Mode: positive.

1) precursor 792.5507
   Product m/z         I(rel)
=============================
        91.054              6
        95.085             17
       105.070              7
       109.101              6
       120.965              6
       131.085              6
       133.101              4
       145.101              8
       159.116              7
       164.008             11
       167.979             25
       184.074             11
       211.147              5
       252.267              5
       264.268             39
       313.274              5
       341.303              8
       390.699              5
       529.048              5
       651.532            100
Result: Ion formula C45H79NO8P+; adduct and structure open. tR 82.5 min.

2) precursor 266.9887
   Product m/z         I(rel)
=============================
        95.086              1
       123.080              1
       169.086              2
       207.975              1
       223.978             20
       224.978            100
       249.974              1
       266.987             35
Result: Reads as inorganic or metal-containing ion. tR 82.5 min.

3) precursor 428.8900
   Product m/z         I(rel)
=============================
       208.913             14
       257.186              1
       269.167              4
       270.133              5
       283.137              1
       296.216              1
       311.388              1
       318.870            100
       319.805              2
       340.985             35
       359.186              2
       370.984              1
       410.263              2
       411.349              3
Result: Reads as inorganic or metal-containing ion. This scan alone may not settle the call. tR 82.6 min.

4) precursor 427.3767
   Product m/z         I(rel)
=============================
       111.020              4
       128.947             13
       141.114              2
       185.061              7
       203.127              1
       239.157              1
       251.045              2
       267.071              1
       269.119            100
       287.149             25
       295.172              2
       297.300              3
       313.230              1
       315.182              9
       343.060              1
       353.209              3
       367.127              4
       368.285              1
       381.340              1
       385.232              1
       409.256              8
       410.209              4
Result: Ion formula C26H51O4+; adduct and structure open. This scan alone may not settle the call. Much of the strong signal is not assigned to this ion. tR 82.6 min.

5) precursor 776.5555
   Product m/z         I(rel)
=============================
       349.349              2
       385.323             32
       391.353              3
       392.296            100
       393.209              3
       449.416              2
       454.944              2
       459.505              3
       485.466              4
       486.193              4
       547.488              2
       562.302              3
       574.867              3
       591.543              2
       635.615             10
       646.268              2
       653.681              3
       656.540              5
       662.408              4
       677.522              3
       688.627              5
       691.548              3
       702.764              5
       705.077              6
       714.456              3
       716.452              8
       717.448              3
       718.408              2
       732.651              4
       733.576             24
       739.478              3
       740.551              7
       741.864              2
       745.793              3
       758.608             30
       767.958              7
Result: Tentative composition C45H79NO7P+. tR 82.7 min.
Peaks: 656.540 C38H75NO5P+; 392.296 C27H38NO+

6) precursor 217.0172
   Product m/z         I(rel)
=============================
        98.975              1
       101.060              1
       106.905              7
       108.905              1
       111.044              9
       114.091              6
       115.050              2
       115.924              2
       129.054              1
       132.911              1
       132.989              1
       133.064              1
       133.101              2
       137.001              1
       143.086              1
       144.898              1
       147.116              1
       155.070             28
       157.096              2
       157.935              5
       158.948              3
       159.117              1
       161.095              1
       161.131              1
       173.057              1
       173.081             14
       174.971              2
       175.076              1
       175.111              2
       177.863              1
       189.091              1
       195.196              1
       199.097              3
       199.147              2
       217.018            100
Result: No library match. Formula: undetermined. Small ions: 111.044 C6H7O2+. tR 82.7 min.

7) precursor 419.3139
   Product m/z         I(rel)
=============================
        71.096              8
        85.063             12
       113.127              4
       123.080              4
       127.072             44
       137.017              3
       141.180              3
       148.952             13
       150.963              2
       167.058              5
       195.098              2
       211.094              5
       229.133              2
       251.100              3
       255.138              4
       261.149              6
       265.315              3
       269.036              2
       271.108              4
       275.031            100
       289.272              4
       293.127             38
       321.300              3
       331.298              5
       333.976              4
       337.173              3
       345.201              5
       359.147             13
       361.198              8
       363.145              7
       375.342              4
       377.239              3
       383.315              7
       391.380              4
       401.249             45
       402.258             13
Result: Tentative composition C26H43O4+. This scan alone may not settle the call. Much of the strong signal is not assigned to this ion. tR 82.8 min.

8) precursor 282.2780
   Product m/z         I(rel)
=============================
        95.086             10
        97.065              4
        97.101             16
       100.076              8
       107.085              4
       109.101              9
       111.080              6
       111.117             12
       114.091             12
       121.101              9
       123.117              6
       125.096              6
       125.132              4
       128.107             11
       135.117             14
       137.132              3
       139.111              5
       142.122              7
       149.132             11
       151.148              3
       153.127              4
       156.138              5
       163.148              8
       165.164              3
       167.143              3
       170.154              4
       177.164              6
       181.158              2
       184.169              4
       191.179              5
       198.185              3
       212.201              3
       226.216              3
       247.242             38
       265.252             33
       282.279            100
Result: A weak lead: FA 18:1 amide, C18H35NO, [M+H]+. tR 82.8 min.
Peaks: 282.279 C18H36NO+ precursor; 265.252 C18H33O+ loss of NH3; 247.242 C18H31+ loss of H2O + NH3; 226.216 C14H28NO+ loss of C4H8; 212.201 C13H26NO+ loss of C5H10; 198.185 C12H24NO+ loss of C6H12; 184.169 C11H22NO+ loss of C7H14; 181.158 C12H21O+; 170.154 C10H20NO+; 167.143 C11H19O+; 165.164 C12H21+; 156.138 C9H18NO+; 153.127 C10H17O+; 151.148 C11H19+; 149.132 C11H17+; 142.122 C8H16NO+; 139.111 C9H15O+; 137.132 C10H17+; 135.117 C10H15+; 128.107 C7H14NO+; 125.132 C9H17+; 125.096 C8H13O+; 123.117 C9H15+; 121.101 C9H13+; 114.091 C6H12NO+; 111.117 C8H15+; 111.080 C7H11O+; 109.101 C8H13+; 107.085 C8H11+; 100.076 C5H10NO+; 97.101 C7H13+; 97.065 C6H9O+; 95.086 C7H11+

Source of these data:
Source: Mus musculus
Mass spectrometer: LTQ Orbitrap Velos
Extract: MPLEx chloroform/methanol, lipid phase
Strain: C57BL/6J
Time: 2 days
Material: brain cortex
Treatment: West Nile virus E218A mutant
Method: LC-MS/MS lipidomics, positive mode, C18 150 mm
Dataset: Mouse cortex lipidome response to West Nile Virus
